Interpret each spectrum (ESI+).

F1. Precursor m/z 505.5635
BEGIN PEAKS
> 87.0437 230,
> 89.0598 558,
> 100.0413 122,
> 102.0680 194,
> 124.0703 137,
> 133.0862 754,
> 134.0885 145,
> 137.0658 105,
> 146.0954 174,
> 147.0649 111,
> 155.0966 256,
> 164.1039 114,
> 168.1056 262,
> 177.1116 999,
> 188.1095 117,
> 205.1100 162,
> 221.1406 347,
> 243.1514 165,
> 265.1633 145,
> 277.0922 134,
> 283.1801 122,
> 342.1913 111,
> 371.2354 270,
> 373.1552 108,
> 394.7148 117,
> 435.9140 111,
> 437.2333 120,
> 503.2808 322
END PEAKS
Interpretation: Fragments with one fitting formula: 146.0954 C10H12N+, 89.0598 C4H9O2+, 87.0437 C4H7O2+. No confident formula. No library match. RT = 3.3 min

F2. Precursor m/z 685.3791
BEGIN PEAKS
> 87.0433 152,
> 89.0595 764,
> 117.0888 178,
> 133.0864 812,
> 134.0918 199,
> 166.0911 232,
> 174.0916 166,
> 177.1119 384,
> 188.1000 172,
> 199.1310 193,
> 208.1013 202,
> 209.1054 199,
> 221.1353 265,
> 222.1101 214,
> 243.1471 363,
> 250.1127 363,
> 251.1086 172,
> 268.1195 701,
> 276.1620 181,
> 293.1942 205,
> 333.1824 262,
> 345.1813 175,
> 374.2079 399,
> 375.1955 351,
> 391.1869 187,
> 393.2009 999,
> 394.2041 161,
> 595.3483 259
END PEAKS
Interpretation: Tentative composition C30H62NaO13S+. RT = 3.3 min

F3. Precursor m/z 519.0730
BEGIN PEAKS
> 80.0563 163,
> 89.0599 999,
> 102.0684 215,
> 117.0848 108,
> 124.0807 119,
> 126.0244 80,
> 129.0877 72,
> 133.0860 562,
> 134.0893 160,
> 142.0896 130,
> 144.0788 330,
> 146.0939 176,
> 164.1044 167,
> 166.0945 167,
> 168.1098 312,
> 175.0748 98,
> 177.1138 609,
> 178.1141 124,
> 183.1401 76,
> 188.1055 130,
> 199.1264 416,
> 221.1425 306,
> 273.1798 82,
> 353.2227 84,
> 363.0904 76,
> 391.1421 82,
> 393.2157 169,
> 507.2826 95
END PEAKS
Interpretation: Fragments with one fitting formula: 89.0599 C4H9O2+. No confident formula. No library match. RT = 3.3 min

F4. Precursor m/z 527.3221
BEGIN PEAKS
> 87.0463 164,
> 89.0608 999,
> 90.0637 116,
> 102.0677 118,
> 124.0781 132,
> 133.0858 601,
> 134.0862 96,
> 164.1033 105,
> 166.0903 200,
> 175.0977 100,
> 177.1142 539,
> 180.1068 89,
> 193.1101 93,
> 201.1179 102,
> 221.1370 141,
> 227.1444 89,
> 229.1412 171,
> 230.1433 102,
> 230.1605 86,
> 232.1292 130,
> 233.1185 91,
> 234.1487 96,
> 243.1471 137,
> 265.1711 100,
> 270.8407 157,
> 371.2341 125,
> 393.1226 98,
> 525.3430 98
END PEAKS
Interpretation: Tentative composition C28H47O9+. RT = 3.3 min

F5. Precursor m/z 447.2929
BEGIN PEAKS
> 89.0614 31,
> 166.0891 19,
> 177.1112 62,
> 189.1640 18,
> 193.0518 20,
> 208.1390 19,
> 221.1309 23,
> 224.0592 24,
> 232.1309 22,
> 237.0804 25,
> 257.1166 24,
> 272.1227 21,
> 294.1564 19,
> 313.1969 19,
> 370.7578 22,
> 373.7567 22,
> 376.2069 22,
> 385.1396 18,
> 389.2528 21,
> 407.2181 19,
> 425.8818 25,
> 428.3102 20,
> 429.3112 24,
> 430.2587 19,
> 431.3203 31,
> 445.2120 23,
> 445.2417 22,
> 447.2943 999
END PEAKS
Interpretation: Tentative composition C21H44NaO8+. Another ion of the same compound would help confirm this. RT = 3.3 min

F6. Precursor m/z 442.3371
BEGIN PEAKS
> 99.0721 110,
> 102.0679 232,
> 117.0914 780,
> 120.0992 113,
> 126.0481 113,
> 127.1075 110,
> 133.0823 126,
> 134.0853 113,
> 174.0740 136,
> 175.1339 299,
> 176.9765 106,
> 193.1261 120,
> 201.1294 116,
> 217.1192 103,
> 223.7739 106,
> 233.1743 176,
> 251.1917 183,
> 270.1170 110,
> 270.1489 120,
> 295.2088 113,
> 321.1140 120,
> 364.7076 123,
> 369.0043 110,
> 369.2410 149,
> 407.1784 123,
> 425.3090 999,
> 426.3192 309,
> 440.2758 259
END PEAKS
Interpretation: Tentatively PPG (7), CC(O)COC(C)COC(C)COC(C)COC(C)COC(C)COC(C)CO (C21H44O8, [M+NH4]+). RT = 3.3 min

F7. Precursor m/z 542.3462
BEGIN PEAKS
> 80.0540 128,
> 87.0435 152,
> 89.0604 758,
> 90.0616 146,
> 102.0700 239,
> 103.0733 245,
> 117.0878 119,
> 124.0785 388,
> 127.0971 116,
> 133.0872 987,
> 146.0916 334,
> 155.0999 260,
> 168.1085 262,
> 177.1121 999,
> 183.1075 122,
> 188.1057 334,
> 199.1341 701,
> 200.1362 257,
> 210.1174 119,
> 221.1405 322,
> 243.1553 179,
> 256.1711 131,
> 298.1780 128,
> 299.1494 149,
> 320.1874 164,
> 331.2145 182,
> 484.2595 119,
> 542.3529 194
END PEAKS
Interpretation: Fragments with one fitting formula: 146.0916 C5H12N3O2+, 127.0971 C5H11N4+, 89.0604 C4H9O2+, 87.0435 C4H7O2+. No confident formula. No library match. RT = 3.3 min

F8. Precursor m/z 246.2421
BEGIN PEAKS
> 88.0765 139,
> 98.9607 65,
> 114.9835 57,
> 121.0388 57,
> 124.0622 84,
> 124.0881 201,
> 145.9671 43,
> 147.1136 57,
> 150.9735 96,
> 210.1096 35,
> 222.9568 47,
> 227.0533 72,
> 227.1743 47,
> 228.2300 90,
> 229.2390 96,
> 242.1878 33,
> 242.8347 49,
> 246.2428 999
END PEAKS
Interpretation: Ion C14H32NO2+, likely [M+H]+ of C14H31NO2; structure open. RT = 3.4 min

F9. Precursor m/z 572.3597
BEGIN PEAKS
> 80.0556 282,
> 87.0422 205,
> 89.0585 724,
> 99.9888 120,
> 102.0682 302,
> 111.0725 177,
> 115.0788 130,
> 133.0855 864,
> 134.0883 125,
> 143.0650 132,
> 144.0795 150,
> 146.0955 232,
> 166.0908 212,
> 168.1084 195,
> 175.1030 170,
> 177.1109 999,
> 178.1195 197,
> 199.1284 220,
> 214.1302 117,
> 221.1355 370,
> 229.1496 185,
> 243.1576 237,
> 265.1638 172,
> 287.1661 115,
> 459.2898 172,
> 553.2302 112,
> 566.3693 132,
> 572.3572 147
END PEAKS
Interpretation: Fragments with one fitting formula: 146.0955 C10H12N+, 89.0585 C4H9O2+. No confident formula. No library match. RT = 3.4 min

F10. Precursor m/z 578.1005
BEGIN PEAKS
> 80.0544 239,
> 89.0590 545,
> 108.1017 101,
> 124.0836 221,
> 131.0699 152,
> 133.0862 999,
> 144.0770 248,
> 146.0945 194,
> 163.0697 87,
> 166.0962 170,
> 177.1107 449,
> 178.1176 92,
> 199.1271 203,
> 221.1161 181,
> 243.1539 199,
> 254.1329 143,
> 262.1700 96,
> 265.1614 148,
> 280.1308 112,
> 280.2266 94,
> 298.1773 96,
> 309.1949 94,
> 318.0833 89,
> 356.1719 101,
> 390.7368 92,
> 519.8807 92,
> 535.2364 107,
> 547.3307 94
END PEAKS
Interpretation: Fragments with one fitting formula: 89.0590 C4H9O2+. No confident formula. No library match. RT = 3.4 min

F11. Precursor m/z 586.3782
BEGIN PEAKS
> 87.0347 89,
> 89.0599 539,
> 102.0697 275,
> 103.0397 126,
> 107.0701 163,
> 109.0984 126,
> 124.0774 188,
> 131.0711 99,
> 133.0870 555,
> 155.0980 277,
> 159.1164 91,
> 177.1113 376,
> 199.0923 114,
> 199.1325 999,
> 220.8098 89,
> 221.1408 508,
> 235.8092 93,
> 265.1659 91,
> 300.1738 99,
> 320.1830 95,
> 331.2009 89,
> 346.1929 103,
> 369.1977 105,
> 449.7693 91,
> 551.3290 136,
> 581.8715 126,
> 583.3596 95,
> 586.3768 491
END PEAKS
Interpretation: Fragments with one fitting formula: 159.1164 C12H15+, 107.0701 C4H11O3+, 103.0397 C4H7O3+, 89.0599 C4H9O2+. No confident formula. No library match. RT = 3.4 min

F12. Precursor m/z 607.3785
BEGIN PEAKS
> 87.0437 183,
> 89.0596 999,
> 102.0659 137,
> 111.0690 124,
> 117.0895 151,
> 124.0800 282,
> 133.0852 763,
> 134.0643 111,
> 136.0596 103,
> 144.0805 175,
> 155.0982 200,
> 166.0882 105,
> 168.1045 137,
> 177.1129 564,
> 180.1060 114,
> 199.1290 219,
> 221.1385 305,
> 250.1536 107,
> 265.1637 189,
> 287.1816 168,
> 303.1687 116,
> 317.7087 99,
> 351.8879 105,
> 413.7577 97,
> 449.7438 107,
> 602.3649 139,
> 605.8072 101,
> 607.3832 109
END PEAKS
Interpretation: Fragments with one fitting formula: 144.0805 C10H10N+, 89.0596 C4H9O2+, 87.0437 C4H7O2+. No confident formula. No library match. RT = 3.4 min

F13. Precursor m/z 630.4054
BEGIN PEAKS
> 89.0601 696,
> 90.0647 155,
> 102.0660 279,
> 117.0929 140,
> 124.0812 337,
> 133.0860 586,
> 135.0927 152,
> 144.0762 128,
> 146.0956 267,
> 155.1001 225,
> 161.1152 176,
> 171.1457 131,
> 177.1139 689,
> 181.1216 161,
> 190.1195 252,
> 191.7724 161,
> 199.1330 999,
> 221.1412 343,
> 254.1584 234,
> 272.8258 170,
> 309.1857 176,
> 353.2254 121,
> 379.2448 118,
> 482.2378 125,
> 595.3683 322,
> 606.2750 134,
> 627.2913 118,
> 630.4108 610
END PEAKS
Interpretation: Precursor loses H2O + NH3 to 595.3683. Fragments with one fitting formula: 146.0956 C10H12N+, 89.0601 C4H9O2+. No confident formula. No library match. RT = 3.4 min

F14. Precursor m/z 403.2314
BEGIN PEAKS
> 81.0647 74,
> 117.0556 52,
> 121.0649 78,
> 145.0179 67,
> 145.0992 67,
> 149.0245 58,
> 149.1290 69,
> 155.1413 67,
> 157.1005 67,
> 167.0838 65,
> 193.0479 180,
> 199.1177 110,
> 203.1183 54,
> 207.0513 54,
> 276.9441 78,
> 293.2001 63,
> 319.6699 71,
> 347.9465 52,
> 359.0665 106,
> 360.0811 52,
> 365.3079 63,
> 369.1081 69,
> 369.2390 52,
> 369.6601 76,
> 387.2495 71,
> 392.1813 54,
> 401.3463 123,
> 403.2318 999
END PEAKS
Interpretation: Fragments with one fitting formula: 157.1005 C12H13+, 121.0649 C8H9O+. No confident formula. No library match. RT = 3.5 min

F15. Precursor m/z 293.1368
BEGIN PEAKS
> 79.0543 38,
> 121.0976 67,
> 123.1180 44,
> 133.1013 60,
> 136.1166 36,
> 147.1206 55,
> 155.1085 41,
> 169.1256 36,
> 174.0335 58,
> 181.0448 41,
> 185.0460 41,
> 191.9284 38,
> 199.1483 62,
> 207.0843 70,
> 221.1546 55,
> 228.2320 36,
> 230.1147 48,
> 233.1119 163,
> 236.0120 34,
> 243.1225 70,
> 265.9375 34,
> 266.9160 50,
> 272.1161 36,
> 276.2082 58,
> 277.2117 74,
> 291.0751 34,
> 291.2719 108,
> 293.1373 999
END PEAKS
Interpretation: Fragments with one fitting formula: 79.0543 C6H7+. No confident formula. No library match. RT = 3.5 min

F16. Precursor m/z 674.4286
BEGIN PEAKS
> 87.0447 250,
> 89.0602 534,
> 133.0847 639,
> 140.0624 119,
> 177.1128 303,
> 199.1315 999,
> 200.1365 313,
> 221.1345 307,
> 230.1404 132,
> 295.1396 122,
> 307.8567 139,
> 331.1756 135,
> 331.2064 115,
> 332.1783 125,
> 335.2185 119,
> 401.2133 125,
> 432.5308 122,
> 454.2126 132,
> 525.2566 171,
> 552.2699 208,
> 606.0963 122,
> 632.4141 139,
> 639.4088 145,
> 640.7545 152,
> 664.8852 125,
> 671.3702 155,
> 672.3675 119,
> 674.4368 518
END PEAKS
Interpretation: Precursor loses C2H2O to 632.4141. Fragments with one fitting formula: 89.0602 C4H9O2+, 87.0447 C4H7O2+. No confident formula. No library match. RT = 3.5 min

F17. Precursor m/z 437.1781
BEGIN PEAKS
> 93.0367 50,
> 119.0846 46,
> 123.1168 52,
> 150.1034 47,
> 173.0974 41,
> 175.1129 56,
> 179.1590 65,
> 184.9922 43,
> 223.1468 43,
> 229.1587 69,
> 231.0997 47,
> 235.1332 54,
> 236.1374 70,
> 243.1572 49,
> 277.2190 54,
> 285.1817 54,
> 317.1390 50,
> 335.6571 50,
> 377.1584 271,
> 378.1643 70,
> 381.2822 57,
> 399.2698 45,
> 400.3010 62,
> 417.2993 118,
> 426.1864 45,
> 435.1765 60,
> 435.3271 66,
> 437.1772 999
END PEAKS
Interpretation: Tentative composition C20H30NaO9+. RT = 3.5 min

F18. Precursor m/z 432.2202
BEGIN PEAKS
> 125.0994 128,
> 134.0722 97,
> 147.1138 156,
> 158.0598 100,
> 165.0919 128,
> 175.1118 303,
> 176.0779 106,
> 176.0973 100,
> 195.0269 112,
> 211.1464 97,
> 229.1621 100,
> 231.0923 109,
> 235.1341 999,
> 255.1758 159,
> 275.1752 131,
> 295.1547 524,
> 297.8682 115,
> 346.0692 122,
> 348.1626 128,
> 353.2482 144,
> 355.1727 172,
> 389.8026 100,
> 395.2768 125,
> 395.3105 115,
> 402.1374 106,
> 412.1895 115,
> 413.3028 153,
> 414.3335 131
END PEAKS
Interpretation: Tentative composition C20H34NO9+. Another ion of the same compound would help confirm this. RT = 3.5 min

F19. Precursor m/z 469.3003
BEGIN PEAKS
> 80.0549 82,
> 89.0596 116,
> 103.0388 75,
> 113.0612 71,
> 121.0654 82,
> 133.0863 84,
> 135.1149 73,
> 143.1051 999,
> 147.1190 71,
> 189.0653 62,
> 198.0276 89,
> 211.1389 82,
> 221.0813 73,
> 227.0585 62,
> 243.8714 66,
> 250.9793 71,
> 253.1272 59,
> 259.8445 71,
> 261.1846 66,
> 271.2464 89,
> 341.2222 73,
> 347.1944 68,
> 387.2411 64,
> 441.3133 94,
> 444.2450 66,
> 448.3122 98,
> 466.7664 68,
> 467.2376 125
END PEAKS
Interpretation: Fragments with one fitting formula: 121.0654 C8H9O+, 103.0388 C4H7O3+, 89.0596 C4H9O2+. No confident formula. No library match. RT = 3.6 min

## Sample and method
Source: Homo sapiens
Acquired on: maXis
Study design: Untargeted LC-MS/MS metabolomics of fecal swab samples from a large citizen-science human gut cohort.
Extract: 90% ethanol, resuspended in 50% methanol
Clinical group: unhealthy (not otherwise specified)
Material: feces
Data set: AmericanGut3K dataset
Tags: Fecal
